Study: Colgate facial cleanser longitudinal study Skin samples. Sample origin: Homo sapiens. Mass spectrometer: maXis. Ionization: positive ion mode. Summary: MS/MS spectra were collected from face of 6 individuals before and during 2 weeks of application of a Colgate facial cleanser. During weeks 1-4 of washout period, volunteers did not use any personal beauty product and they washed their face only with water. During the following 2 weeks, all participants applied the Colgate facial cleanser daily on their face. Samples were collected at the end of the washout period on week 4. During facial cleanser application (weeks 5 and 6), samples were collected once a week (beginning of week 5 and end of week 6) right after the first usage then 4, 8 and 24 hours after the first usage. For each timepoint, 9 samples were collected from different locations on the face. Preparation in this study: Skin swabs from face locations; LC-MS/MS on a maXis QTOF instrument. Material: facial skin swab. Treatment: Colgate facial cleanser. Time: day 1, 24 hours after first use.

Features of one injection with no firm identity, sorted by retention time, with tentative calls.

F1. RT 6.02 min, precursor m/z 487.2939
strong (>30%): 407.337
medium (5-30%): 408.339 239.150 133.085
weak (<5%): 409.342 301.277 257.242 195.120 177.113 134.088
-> Best ion formula, uncertain: C30H44ClO3+. A better scan would help confirm this. Much of the strong signal is not assigned to this ion.

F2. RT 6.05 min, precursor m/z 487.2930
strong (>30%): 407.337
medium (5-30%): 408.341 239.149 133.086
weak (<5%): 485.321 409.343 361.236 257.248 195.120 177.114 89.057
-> [M+H]+ of C22H46O9S; probably C12-alkyl-5-ethoxy-sulfate, CCCCCCCCCCCCOCCOCCOCCOCCOCCOS(=O)(=O)O or a near isomer. Likely class: Organic sulfuric acids and derivatives.
Ranked candidates for C22H46O9S [M+H]+: C12-alkyl-5-ethoxy-sulfate, CCCCCCCCCCCCOCCOCCOCCOCCOCCOS(=O)(=O)O, p=0.75 | none of these, p=0.25
Fragment ions: 407.337: C22H47O6+ loss of SO3 | 239.149: C10H23O6+ | 133.086: C6H13O3+

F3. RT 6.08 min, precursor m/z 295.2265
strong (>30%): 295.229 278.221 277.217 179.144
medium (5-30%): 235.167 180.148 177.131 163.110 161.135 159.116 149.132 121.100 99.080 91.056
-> Ion C18H31O3+, likely [M+H]+ of C18H30O3; structure open. A better scan would help confirm this.
Fragment ions: 295.229: C18H31O3+ (precursor) | 277.217: C18H29O2+ loss of H2O | 235.167: C15H23O2+ loss of C3H8O | 179.144: C12H19O+ | 159.116: C12H15+ | 149.132: C11H17+ | 121.100: C9H13+ | 99.080: C6H11O+

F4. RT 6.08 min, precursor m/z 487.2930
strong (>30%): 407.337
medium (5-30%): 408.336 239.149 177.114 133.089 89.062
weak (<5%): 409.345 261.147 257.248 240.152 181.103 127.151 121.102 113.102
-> [M+H]+ of C22H46O9S; probably C12-alkyl-5-ethoxy-sulfate, CCCCCCCCCCCCOCCOCCOCCOCCOCCOS(=O)(=O)O or a near isomer. Likely class: Organic sulfuric acids and derivatives.
Ranked candidates for C22H46O9S [M+H]+: C12-alkyl-5-ethoxy-sulfate, CCCCCCCCCCCCOCCOCCOCCOCCOCCOS(=O)(=O)O, p=0.72 | none of these, p=0.28
Fragment ions: 407.337: C22H47O6+ loss of SO3 | 261.147: C16H21O3+ | 239.149: C10H23O6+

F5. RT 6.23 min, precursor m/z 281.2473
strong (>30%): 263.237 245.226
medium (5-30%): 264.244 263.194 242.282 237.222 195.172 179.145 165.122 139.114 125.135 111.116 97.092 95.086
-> Ion C18H33O2+, likely [M+H]+ of C18H32O2; structure open.
Fragment ions: 263.237: C18H31O+ loss of H2O | 245.226: C18H29+ loss of 2 H2O | 237.222: C16H29O+ loss of C2H4O | 111.116: C8H15+ | 95.086: C7H11+

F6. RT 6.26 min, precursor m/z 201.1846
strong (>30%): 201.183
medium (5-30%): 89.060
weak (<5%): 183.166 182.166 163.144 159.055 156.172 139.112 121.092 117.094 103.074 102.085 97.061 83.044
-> Ion C12H25O2+, likely [M+H]+ of C12H24O2; structure open.

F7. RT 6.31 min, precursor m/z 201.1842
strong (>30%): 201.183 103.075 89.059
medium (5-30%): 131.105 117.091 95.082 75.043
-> Ion C12H25O2+, likely [M+H]+ of C12H24O2; structure open. Likely class: Fatty Acyls.
Ranked candidates for C12H24O2 [M+H]+: Dodecanoic acid, CCCCCCCCCCCC(=O)O, p=0.30 | none of these, p=0.70
Fragment ions: 201.183: C12H25O2+ (precursor) | 117.091: C6H13O2+ loss of C6H12 | 103.075: C5H11O2+ loss of C7H14 | 75.043: C3H7O2+

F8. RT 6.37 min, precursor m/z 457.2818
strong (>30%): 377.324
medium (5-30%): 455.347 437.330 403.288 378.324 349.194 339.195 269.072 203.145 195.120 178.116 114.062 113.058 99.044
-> Best ion formula, uncertain: C21H45O8S+.
Ranked candidates for C21H44O8S [M+H]+: CCCCCCCCCCCCCOCCOCCOCCOCCOS(=O)(=O)O, p=0.38 | none of these, p=0.62
Fragment ions: 377.324: C21H45O5+ loss of SO3 | 203.145: C11H23OS+ | 195.120: C12H19S+ | 113.058: C6H9O2+ | 99.044: C5H7O2+

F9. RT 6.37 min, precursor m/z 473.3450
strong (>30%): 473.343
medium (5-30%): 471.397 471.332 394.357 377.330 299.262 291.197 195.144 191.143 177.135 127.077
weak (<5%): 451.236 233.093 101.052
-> Best ion formula, uncertain: C26H49O7+. A better scan would help confirm this.

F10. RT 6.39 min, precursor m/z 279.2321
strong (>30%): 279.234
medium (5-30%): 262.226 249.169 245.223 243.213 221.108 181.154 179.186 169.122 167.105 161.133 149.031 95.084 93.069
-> Ion formula C18H31O2+; adduct and structure open. A better scan would help confirm this.

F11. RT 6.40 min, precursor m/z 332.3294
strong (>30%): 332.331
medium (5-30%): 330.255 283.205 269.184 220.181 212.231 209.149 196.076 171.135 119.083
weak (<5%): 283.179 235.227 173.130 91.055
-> Ion formula C23H42N+; adduct and structure open. A better scan would help confirm this.

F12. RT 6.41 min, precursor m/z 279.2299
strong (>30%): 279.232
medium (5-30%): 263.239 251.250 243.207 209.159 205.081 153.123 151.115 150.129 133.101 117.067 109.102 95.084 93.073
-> Ion formula C18H31O2+; adduct and structure open. A better scan would help confirm this.

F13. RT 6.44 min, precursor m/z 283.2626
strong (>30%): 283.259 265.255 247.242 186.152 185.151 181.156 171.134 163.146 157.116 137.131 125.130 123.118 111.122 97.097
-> Neutral losses: 2 H2O to 247.242.

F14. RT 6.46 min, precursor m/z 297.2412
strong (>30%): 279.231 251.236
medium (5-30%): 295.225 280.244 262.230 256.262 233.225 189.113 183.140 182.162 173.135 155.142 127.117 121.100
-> Ion C18H33O3+, likely [M+H]+ of C18H32O3; structure open.
Fragment ions: 279.231: C18H31O2+ loss of H2O | 251.236: C17H31O+ loss of CH2O2 | 233.225: C17H29+ loss of CH2O2 + H2O | 155.142: C10H19O+ | 121.100: C9H13+

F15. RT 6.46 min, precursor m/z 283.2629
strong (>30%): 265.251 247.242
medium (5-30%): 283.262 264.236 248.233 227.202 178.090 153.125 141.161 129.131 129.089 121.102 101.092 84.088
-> Ion C18H35O2+, likely [M+H]+ of C18H34O2; structure open. Much of the strong signal is not assigned to this ion.

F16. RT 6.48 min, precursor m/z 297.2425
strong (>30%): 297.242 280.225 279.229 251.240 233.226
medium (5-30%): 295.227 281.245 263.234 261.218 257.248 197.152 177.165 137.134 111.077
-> Ion formula C18H33O3+; adduct and structure open.

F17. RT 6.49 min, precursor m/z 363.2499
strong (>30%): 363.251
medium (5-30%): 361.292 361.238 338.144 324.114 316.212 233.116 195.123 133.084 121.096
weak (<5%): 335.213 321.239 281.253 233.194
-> Best ion formula, uncertain: C20H36NaO4+. A better scan would help confirm this.

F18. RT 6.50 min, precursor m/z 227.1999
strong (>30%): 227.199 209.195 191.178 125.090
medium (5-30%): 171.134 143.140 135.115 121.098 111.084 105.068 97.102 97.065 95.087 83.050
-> Ion formula C14H27O2+; adduct and structure open. A better scan would help confirm this. Much of the strong signal is not assigned to this ion.

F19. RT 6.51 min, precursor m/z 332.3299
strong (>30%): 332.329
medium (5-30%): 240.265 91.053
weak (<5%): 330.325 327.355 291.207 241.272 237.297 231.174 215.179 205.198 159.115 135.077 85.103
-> Ion formula C23H42N+; adduct and structure open. A better scan would help confirm this.

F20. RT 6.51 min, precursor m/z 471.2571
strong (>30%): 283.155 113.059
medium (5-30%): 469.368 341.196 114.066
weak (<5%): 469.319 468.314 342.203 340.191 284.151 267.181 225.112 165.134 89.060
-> Best ion formula, uncertain: C24H39O9+.
Fragment ions: 341.196: C18H29O6+ | 283.155: C15H23O5+ | 267.181: C12H27O6+ | 113.059: C6H9O2+

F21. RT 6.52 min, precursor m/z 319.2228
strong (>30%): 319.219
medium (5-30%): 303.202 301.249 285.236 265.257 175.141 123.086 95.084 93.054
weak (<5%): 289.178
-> Neutral losses: H2S to 285.236. Fragments with one fitting formula: 93.054 C3H9O3+.

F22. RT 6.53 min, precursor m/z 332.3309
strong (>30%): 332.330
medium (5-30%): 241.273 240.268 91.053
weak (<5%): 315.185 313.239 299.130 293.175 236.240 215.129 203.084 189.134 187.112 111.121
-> [M]+ of C23H42N: Benzyl-dimethyl-tetradecylammonium, CCCCCCCCCCCCCC[N+](C)(C)Cc1ccccc1, or an isomer much like it.

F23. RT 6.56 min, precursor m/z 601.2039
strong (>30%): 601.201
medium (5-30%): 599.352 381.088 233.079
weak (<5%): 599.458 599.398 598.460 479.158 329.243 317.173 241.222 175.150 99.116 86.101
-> Fragments with one fitting formula: 99.116 C7H15+.

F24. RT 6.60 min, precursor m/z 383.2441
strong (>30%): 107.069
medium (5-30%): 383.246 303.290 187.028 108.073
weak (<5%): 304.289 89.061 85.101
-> [M+H]+ of C18H38O6S; probably 2-(2-tetradecoxyethoxy)ethyl hydrogen sulfate, CCCCCCCCCCCCCCOCCOCCOS(=O)(=O)O or a near isomer. Likely class: Organic sulfuric acids and derivatives.
Ranked candidates for C18H38O6S [M+H]+: 2-(2-tetradecoxyethoxy)ethyl hydrogen sulfate, CCCCCCCCCCCCCCOCCOCCOS(=O)(=O)O, p=0.75 | none of these, p=0.25
Fragment ions: 383.246: C18H39O6S+ (precursor) | 303.290: C18H39O3+ loss of SO3 | 187.028: C4H11O6S+ | 107.069: C4H11O3+

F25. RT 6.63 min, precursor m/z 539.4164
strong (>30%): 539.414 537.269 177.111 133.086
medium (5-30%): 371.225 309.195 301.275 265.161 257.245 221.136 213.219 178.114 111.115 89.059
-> Ion C28H59O9+, likely [M+H]+ of C28H58O9; structure open. Likely class: Organooxygen compounds.
Ranked candidates for C28H58O9 [M+H]+: Octaethylene glycol monododecyl ether, CCCCCCCCCCCCOCCOCCOCCOCCOCCOCCOCCOCCO, p=0.49 | CCCCCCCCCCCCC(O)COCCOCCOCCOCCOCCOCCOCCO, p=0.05 | CCCCCCOCCOCCOCCOCCOCCOCCOCCOCCOCCCCCC, p=0.05 | none of these, p=0.41
Fragment ions: 539.414: C28H59O9+ (precursor) | 371.225: C16H35O9+ | 301.275: C18H37O3+ | 257.245: C16H33O2+ | 221.136: C10H21O5+ | 177.111: C8H17O4+ | 133.086: C6H13O3+ | 89.059: C4H9O2+

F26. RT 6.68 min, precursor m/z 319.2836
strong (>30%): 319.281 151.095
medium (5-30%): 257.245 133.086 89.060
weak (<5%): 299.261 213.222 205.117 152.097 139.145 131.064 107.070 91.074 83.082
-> Ion C18H39O4+, likely [M+H]+ of C18H38O4; structure open. Likely class: Organooxygen compounds.
Ranked candidates for C18H38O4 [M+H]+: Triethylene Glycol Monododecyl Ether, CCCCCCCCCCCCOCCOCCOCCO, p=0.30 | none of these, p=0.70
Fragment ions: 319.281: C18H39O4+ (precursor) | 257.245: C16H33O2+ loss of C2H6O2 | 151.095: C6H15O4+ | 107.070: C4H11O3+

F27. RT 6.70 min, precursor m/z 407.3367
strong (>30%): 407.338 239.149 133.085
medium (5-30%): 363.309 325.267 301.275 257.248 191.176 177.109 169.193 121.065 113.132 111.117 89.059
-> [M+H]+ of C22H46O6; a weak lead is Laureth-5, CCCCCCCCCCCCOCCOCCOCCOCCOCCO or something close to it. Likely class: Organooxygen compounds.
Ranked candidates for C22H46O6 [M+H]+: Laureth-5, CCCCCCCCCCCCOCCOCCOCCOCCOCCO, p=0.43 | CCCCCCCCCC(C)COCCOCCOCCOCCOCCO, p=0.05 | CCCCCCCCC(C)CCOCCOCCOCCOCCOCCO, p=0.04 | CCCCCCCCCCC(C)OCCOCCOCCOCCOCCO, p=0.03 | CCCCCCCC(C)CCCOCCOCCOCCOCCOCCO, p=0.03 | none of these, p=0.42
Fragment ions: 407.338: C22H47O6+ (precursor) | 363.309: C20H43O5+ loss of C2H4O | 301.275: C18H37O3+ | 257.248: C16H33O2+ | 239.149: C10H23O6+ | 121.065: C8H9O+ | 113.132: C8H17+ | 111.117: C8H15+

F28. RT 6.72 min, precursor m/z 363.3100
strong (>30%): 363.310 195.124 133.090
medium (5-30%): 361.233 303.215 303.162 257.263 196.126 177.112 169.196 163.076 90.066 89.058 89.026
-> Ion formula C20H43O5+; adduct and structure open. May be an in-source fragment.

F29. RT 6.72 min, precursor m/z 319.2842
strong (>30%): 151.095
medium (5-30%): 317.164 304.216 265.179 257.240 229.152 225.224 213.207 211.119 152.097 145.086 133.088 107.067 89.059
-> Ion C18H39O4+, likely [M+H]+ of C18H38O4; structure open. Much of the strong signal is not assigned to this ion.
